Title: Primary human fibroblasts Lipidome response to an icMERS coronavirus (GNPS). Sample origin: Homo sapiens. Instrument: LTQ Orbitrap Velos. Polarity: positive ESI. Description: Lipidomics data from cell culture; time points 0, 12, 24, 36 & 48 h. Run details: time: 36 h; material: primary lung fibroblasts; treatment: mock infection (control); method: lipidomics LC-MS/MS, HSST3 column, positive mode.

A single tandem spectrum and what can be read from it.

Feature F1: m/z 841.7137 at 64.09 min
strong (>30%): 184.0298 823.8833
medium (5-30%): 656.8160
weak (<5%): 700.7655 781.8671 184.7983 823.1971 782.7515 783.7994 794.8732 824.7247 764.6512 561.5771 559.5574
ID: Likely formula C49H97N2O6P ([M+H]+, ion C49H98N2O6P+). Likely class: Sphingolipids. This scan alone may not settle the call.
